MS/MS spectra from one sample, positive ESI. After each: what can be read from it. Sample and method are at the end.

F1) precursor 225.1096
134.047,"2295"
151.073,"2272"
151.116,"205"
151.138,"211"
163.071,"10000" <C6H7N6+ (C2H6O2 lost)>
Assignment: [M+H]+ of C8H12N6O2; best candidate, uncertain: 2-[(2,6-diaminopurin-9-yl)methoxy]ethanol, Nc1nc(N)c2ncn(COCCO)c2n1. RT = 2.2 min.
Candidates for C8H12N6O2 [M+H]+, with the chance of each: 0.69 2-[(2,6-diaminopurin-9-yl)methoxy]ethanol, Nc1nc(N)c2ncn(COCCO)c2n1; 0.31 other

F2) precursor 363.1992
123.064,"453" <C4H11O4+>
136.060,"410" <C4H10NO4+>
149.070,"229"
162.855,"206"
163.073,"10000" <C6H7N6+>
163.127,"208"
164.075,"1991"
177.084,"1495"
181.118,"239"
Assignment: Tentatively COCN(CO)c1nc(N(COC)COC)nc(N(CO)C(C)O)n1 or a related isomer (C13H26N6O6, [M+H]+). RT = 2.2 min.
Candidates for C13H26N6O6 [M+H]+, with the chance of each: 0.30 COCN(CO)c1nc(N(CO)COC)nc(N(COC)COC)n1; 0.18 COCN(COC)c1nc(N(CO)CO)nc(N(COC)COC)n1; 0.03 COCN(CO)c1nc(N(COC)COC)nc(N(CO)C(C)O)n1; 0.49 other

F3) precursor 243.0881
145.074,"307"
145.187,"332"
172.087,"5308" <C10H10N3+ (C2HNO2 lost)>
172.124,"128"
198.067,"5537" <C11H8N3O+ (CH3NO lost)>
198.196,"210"
199.067,"420"
199.093,"1157"
200.076,"511"
216.095,"230"
243.087,"10000" <C12H11N4O2+ (precursor)>
Assignment: [M+H]+ of C12H10N4O2, probably lumichrome, Cc1cc2nc3[nH]c(=O)[nH]c(=O)c3nc2cc1C. A better scan would help confirm this. RT = 2.2 min.
Candidates for C12H10N4O2 [M+H]+, with the chance of each: 0.74 lumichrome, Cc1cc2nc3[nH]c(=O)[nH]c(=O)c3nc2cc1C; 0.05 6,9-dimethyl-1H-benzo[g]pteridine-2,4-dione, Cc1ccc(C)c2nc3c(=O)[nH]c(=O)[nH]c3nc12; 0.21 other

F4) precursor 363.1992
163.071,"1500" <C5H11N2O4+>
195.099,"1067" <C7H11N6O+ (C6H16O5 lost)>
209.109,"272"
225.109,"10000" <C7H17N2O6+ (C6H10N4 lost)>
226.111,"797"
227.852,"263"
239.124,"2231" <C8H19N2O6+ (C5H8N4 lost)>
255.116,"1304"
256.123,"460" <C6H18N5O6+ (C7H9N lost)>
269.138,"431"
271.153,"1394" <C12H21N3O4+•>
301.110,"643"
301.157,"2859"
302.163,"339"
Assignment: Likely formula C13H26N6O6 ([M+H]+, ion C13H27N6O6+). A better scan would help confirm this. RT = 2.3 min.
Candidates for C13H26N6O6 [M+H]+, with the chance of each: 0.38 COCN(CO)c1nc(N(CO)COC)nc(N(COC)COC)n1; 0.17 COCN(COC)c1nc(N(CO)CO)nc(N(COC)COC)n1; 0.03 COCN(CO)c1nc(N(COC)COC)nc(N(CO)C(C)O)n1; 0.42 other

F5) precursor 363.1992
109.050,"1501"
136.062,"1562" <C5H6N5+>
136.081,"589"
163.051,"896" <C8H7N2O2+>
163.072,"10000" <C6H7N6+>
163.120,"251"
163.201,"202"
164.075,"840"
165.091,"903"
177.088,"7847" <C7H9N6+ (C6H18O6 lost)>
Assignment: Likely formula C13H26N6O6 ([M+H]+, ion C13H27N6O6+). Likely class: Organonitrogen compounds. A better scan would help confirm this. RT = 2.3 min.
Candidates for C13H26N6O6 [M+H]+, with the chance of each: 0.38 COCN(CO)c1nc(N(CO)COC)nc(N(COC)COC)n1; 0.17 COCN(COC)c1nc(N(CO)CO)nc(N(COC)COC)n1; 0.03 COCN(CO)c1nc(N(COC)COC)nc(N(CO)C(C)O)n1; 0.42 other

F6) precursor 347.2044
163.047,"283"
163.072,"3679"
164.072,"253"
177.089,"443"
207.101,"1348"
209.115,"649"
239.125,"10000" <C11H17N3O3+•>
239.186,"250"
240.129,"1322"
285.164,"488" <C11H21N6O3+ (C2H6O2 lost)>
315.177,"2620" <C12H23N6O4+ (CH4O lost)>
Assignment: [M+H]+ of C13H26N6O5; best candidate, uncertain: COCNc1nc(N(COC)COC)nc(N(COC)COC)n1. Likely class: Triazines. RT = 2.3 min.
Candidates for C13H26N6O5 [M+H]+, with the chance of each: 0.67 COCNc1nc(N(COC)COC)nc(N(COC)COC)n1; 0.33 other

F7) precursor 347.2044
163.073,"10000" <C6H7N6+ (C7H20O5 lost)>
164.074,"715"
177.088,"2939"
207.101,"1163"
209.118,"820"
239.126,"2303" <C11H17N3O3+•>
271.118,"401"
Assignment: [M+H]+ of C13H26N6O5; best candidate, uncertain: COCNc1nc(N(COC)COC)nc(N(COC)COC)n1. Likely class: Triazines. RT = 2.3 min.
Candidates for C13H26N6O5 [M+H]+, with the chance of each: 0.69 COCNc1nc(N(COC)COC)nc(N(COC)COC)n1; 0.31 other

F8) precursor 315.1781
163.073,"10000" <C6H7N6+ (C6H16O4 lost)>
177.090,"2413"
209.118,"754"
239.126,"2233"
Assignment: Best ion formula, uncertain: C12H23N6O4+. This ion alone may not settle the call. RT = 2.3 min

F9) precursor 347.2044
163.072,"4717"
207.098,"1154" <C7H15N2O5+ (C6H12N4 lost)>
209.113,"729" <C7H17N2O5+ (C6H10N4 lost)>
239.126,"10000" <C11H17N3O3+•>
239.193,"215"
240.127,"502"
283.151,"249"
285.165,"437" <C11H21N6O3+ (C2H6O2 lost)>
315.179,"1613"
316.178,"309"
Assignment: [M+H]+ of C13H26N6O5; best candidate, uncertain: COCNc1nc(N(COC)COC)nc(N(COC)COC)n1. RT = 2.3 min.
Candidates for C13H26N6O5 [M+H]+, with the chance of each: 0.67 COCNc1nc(N(COC)COC)nc(N(COC)COC)n1; 0.33 other

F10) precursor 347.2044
163.073,"10000" <C6H7N6+ (C7H20O5 lost)>
163.127,"214"
164.075,"987"
177.089,"1952"
207.097,"732" <C7H15N2O5+ (C6H12N4 lost)>
208.095,"299"
209.115,"1140" <C10H15N3O2+•>
239.125,"2505" <C11H17N3O3+•>
285.165,"313"
Assignment: [M+H]+ of C13H26N6O5; best candidate, uncertain: COCNc1nc(N(COC)COC)nc(N(COC)COC)n1. Likely class: Triazines. RT = 2.3 min.
Candidates for C13H26N6O5 [M+H]+, with the chance of each: 0.69 COCNc1nc(N(COC)COC)nc(N(COC)COC)n1; 0.31 other

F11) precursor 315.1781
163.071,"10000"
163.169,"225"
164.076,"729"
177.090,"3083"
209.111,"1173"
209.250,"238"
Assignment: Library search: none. Formula: undetermined. RT = 2.4 min

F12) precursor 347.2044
163.072,"2974" <C6H7N6+ (C7H20O5 lost)>
164.075,"326"
177.088,"563"
207.099,"625"
209.115,"614"
239.126,"10000" <C11H17N3O3+•>
239.189,"260"
240.128,"738"
283.148,"310"
284.156,"209"
315.176,"1243" <C12H23N6O4+ (CH4O lost)>
Assignment: [M+H]+ of C13H26N6O5; best candidate, uncertain: COCNc1nc(N(COC)COC)nc(N(COC)COC)n1. Likely class: Triazines. RT = 2.4 min.
Candidates for C13H26N6O5 [M+H]+, with the chance of each: 0.68 COCNc1nc(N(COC)COC)nc(N(COC)COC)n1; 0.32 other

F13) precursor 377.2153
163.071,"1801"
177.088,"1843"
178.087,"324"
207.099,"10000" <C8H11N6O+ (C6H18O5 lost)>
208.097,"313"
239.125,"2852" <C8H19N2O6+ (C6H10N4 lost)>
253.140,"831" <C9H21N2O6+ (C5H8N4 lost)>
254.085,"327"
269.136,"5254" <C12H19N3O4+•>
270.137,"1050"
283.152,"9150" <C11H19N6O3+ (C3H10O3 lost)>
284.157,"550"
315.177,"1300" <C12H23N6O4+ (C2H6O2 lost)>
345.189,"1663" <C13H25N6O5+ (CH4O lost)>
Assignment: [M+H]+ of C14H28N6O6, probably COCN(CO)c1nc(N(COC)COC)nc(N(COC)COC)n1. Likely class: Organonitrogen compounds. RT = 2.4 min.
Candidates for C14H28N6O6 [M+H]+, with the chance of each: 0.78 COCN(CO)c1nc(N(COC)COC)nc(N(COC)COC)n1; 0.05 COCN(COC)c1nc(N(COC)COC)nc(N(COC)OC)n1; 0.17 other

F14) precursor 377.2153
163.072,"1284" <C6H7N6+>
177.088,"2820"
207.099,"9722" <C8H11N6O+ (C6H18O5 lost)>
208.099,"653"
239.126,"4490"
253.137,"850"
269.135,"9292" <C12H19N3O4+•>
270.137,"2634"
283.151,"10000" <C11H19N6O3+ (C3H10O3 lost)>
284.149,"1625" <C12H20N4O4+•>
315.142,"510"
315.171,"1084"
345.186,"4131" <C13H25N6O5+ (CH4O lost)>
346.209,"891"
Assignment: [M+H]+ of C14H28N6O6, probably COCN(CO)c1nc(N(COC)COC)nc(N(COC)COC)n1. RT = 2.4 min.
Candidates for C14H28N6O6 [M+H]+, with the chance of each: 0.77 COCN(CO)c1nc(N(COC)COC)nc(N(COC)COC)n1; 0.05 COCN(COC)c1nc(N(COC)COC)nc(N(COC)OC)n1; 0.18 other

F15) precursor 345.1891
163.071,"2156"
177.088,"8213"
207.097,"10000" <C7H15N2O5+ (C6H10N4 lost)>
207.191,"215"
208.099,"1462"
208.773,"543"
239.119,"1372"
253.140,"2546" <C10H17N6O2+ (C3H8O3 lost)>
253.762,"358"
269.129,"4863"
269.180,"215"
283.152,"2158" <C11H19N6O3+ (C2H6O2 lost)>
283.182,"251"
285.993,"299"
Assignment: Best ion formula, uncertain: C13H25N6O5+. This ion alone may not settle the call. RT = 2.4 min

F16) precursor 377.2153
163.073,"1494" <C6H7N6+>
164.069,"518" <C9H10NO2+>
177.086,"1864" <C6H13N2O4+>
193.081,"800" <C6H13N2O5+ (C8H16N4O lost)>
207.100,"10000" <C8H11N6O+ (C6H18O5 lost)>
208.096,"558" <C11H14NO3+ (C3H15N5O3 lost)>
239.125,"5752" <C11H17N3O3+•>
239.743,"358"
269.137,"6782" <C12H19N3O4+•>
283.153,"3923" <C13H21N3O4+•>
284.155,"506"
285.168,"505"
316.174,"391"
345.193,"1046"
Assignment: [M+H]+ of C14H28N6O6, probably COCN(CO)c1nc(N(COC)COC)nc(N(COC)COC)n1. RT = 2.4 min.
Candidates for C14H28N6O6 [M+H]+, with the chance of each: 0.76 COCN(CO)c1nc(N(COC)COC)nc(N(COC)COC)n1; 0.05 COCN(COC)c1nc(N(COC)COC)nc(N(COC)OC)n1; 0.19 other

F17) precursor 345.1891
162.142,"707"
163.070,"5542"
163.113,"276"
177.089,"10000" <C7H9N6+ (C6H16O5 lost)>
177.134,"303"
177.162,"300"
177.198,"540"
185.104,"1096"
207.099,"5195" <C10H13N3O2+•>
207.139,"326"
207.929,"684"
Assignment: Best ion formula, uncertain: C13H25N6O5+. This ion alone may not settle the call. RT = 2.5 min

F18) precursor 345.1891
163.071,"8608" <C5H11N2O4+ (C8H14N4O lost)>
164.071,"4988" <C9H10NO2+ (C4H15N5O3 lost)>
177.051,"500"
177.090,"10000"
177.125,"2003" <C10H15N3+•>
259.095,"1578"
Assignment: Best ion formula, uncertain: C13H25N6O5+. This ion alone may not settle the call. RT = 2.5 min

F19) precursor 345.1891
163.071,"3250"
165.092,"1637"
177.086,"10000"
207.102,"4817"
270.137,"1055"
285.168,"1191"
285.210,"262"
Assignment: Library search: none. Formula: undetermined. Losses from the precursor: C2H4O2 to 285.168. RT = 2.5 min

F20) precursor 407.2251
163.073,"1302"
164.074,"376"
177.087,"1871"
178.090,"418"
207.099,"10000" <C8H11N6O+>
208.101,"1703"
239.125,"1401" <C11H17N3O3+•>
239.156,"306"
240.023,"465"
253.141,"2175" <C12H19N3O3+•>
269.108,"324"
269.134,"517" <C9H21N2O7+ (C6H10N4 lost)>
270.871,"380"
283.152,"1603" <C13H21N3O4+•>
Assignment: Likely formula C15H30N6O7 ([M+H]+, ion C15H31N6O7+). RT = 2.6 min.
Candidates for C15H30N6O7 [M+H]+, with the chance of each: 0.49 COCOCN(COC)c1nc(N(CO)COC)nc(N(COC)COC)n1; 0.51 other

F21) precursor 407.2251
163.073,"5244" <C6H7N6+>
207.097,"7598"
208.104,"1048" <C5H14N5O4+ (C10H17NO3 lost)>
239.126,"7793"
253.138,"1956" <C9H21N2O6+ (C6H10N4O lost)>
269.136,"10000"
283.154,"6079" <C13H21N3O4+•>
284.150,"2418"
299.140,"1167"
315.147,"1515"
315.173,"4109"
345.187,"3955" <C13H25N6O5+ (C2H6O2 lost)>
346.192,"721"
359.207,"980"
Assignment: Best ion formula, uncertain: C15H31N6O7+. RT = 2.6 min.
Candidates for C15H30N6O7 [M+H]+, with the chance of each: 0.26 COCOCN(COC)c1nc(N(CO)COC)nc(N(COC)COC)n1; 0.74 other

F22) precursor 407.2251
163.070,"4036"
163.193,"290"
164.072,"230"
177.089,"3408"
207.098,"10000"
207.237,"555"
208.105,"830" <C5H14N5O4+ (C10H17NO3 lost)>
209.120,"330"
239.120,"1915"
251.781,"444"
256.142,"614"
283.145,"735"
Assignment: Likely formula C15H30N6O7 ([M+H]+, ion C15H31N6O7+). RT = 2.6 min.
Candidates for C15H30N6O7 [M+H]+, with the chance of each: 0.49 COCOCN(COC)c1nc(N(CO)COC)nc(N(COC)COC)n1; 0.51 other

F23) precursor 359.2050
122.052,"1565"
177.088,"10000" <C7H9N6+ (C7H18O5 lost)>
177.148,"397"
178.085,"1288"
193.119,"1440"
240.951,"928"
Assignment: Composition C14H27N6O5+; not identified further. Likely class: Organonitrogen compounds. A better scan would help confirm this. RT = 2.7 min.
Candidates for C14H28N6O6 [M+H-H2O]+, with the chance of each: 0.30 COCN(CO)c1nc(N(COC)COC)nc(N(COC)COC)n1; 0.70 other

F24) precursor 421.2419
177.088,"1482" <C7H9N6+>
207.067,"210"
207.100,"4788" <C12H15O3+>
207.256,"215"
208.103,"573"
253.136,"531"
283.152,"10000"
283.222,"259"
284.157,"851"
329.193,"1305" <C13H25N6O4+ (C3H8O3 lost)>
359.205,"5063" <C14H27N6O5+ (*CN(COC)c1nc(N(COC)COC)nc(N(COC)COC)n1)>
360.202,"461"
389.199,"314"
Assignment: [M+H]+ of C16H32N6O7, probably COCOCN(COC)c1nc(N(COC)COC)nc(N(COC)COC)n1. RT = 2.9 min.
Candidates for C16H32N6O7 [M+H]+, with the chance of each: 0.74 COCOCN(COC)c1nc(N(COC)COC)nc(N(COC)COC)n1; 0.26 other

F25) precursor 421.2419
177.089,"8081" <C7H9N6+>
177.148,"277"
178.091,"347"
193.116,"314"
207.099,"10000" <C8H11N6O+>
207.166,"320"
208.103,"1343"
223.131,"202"
253.140,"643" <C9H21N2O6+ (C7H12N4O lost)>
283.153,"2800"
284.154,"483"
329.197,"451"
Assignment: [M+H]+ of C16H32N6O7, probably COCOCN(COC)c1nc(N(COC)COC)nc(N(COC)COC)n1. Likely class: Organonitrogen compounds. RT = 2.9 min.
Candidates for C16H32N6O7 [M+H]+, with the chance of each: 0.76 COCOCN(COC)c1nc(N(COC)COC)nc(N(COC)COC)n1; 0.24 other

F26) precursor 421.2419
177.088,"5747" <C7H9N6+>
178.092,"273"
207.099,"10000" <C8H11N6O+>
208.101,"493"
253.139,"826" <C9H21N2O6+ (C7H12N4O lost)>
283.152,"3008"
329.198,"379"
Assignment: [M+H]+ of C16H32N6O7, probably COCOCN(COC)c1nc(N(COC)COC)nc(N(COC)COC)n1. Likely class: Organonitrogen compounds. RT = 2.9 min.
Candidates for C16H32N6O7 [M+H]+, with the chance of each: 0.76 COCOCN(COC)c1nc(N(COC)COC)nc(N(COC)COC)n1; 0.24 other

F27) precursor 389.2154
110.073,"1035"
123.059,"468"
136.062,"1514" <C5H6N5+>
176.205,"297"
176.897,"618"
177.088,"10000" <C7H9N6+>
178.090,"509"
223.130,"600"
Assignment: Likely formula C15H28N6O6 ([M+H]+, ion C15H29N6O6+). A better scan would help confirm this. RT = 2.9 min.
Candidates for C15H28N6O6 [M+H]+, with the chance of each: 0.07 COCN(COC)c1nc(N(COC)COC)nc(N2COC(C)OC2)n1; 0.05 COCN(CC=O)c1nc(N(COC)COC)nc(N(COC)COC)n1; 0.88 other

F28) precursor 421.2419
177.090,"930"
207.099,"4241" <C8H11N6O+>
283.152,"10000"
283.215,"439"
284.153,"779"
329.194,"863" <C13H25N6O4+ (C3H8O3 lost)>
330.193,"237"
359.205,"4365" <C14H27N6O5+ (*CN(COC)c1nc(N(COC)COC)nc(N(COC)COC)n1)>
360.202,"325"
Assignment: [M+H]+ of C16H32N6O7, probably COCOCN(COC)c1nc(N(COC)COC)nc(N(COC)COC)n1. Likely class: Organonitrogen compounds. RT = 2.9 min.
Candidates for C16H32N6O7 [M+H]+, with the chance of each: 0.74 COCOCN(COC)c1nc(N(COC)COC)nc(N(COC)COC)n1; 0.26 other

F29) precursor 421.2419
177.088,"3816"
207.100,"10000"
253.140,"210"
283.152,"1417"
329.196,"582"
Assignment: [M+H]+ of C16H32N6O7, probably COCOCN(COC)c1nc(N(COC)COC)nc(N(COC)COC)n1. Likely class: Organonitrogen compounds. RT = 2.9 min.
Candidates for C16H32N6O7 [M+H]+, with the chance of each: 0.75 COCOCN(COC)c1nc(N(COC)COC)nc(N(COC)COC)n1; 0.25 other

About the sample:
Sample origin: Salinispora vitiensis
MS platform: 6520 Quadrupole Time-of-Flight LC/MS
Study design: Twenty-one Salinispora strains were grown in A1 medium in triplicate and extracted with ethyl acetate after 7 and 12 days of culture. The study profiles chemical diversity (chemotyping) across species and strains, with medium blanks as controls.
Time: day 7
Strain: CNS_801
Medium: A1 medium
Extract: ethyl acetate
Setting: isolation site: Fiji
Dataset: Salinispora chemotyping project
Tags: salinispora
Repository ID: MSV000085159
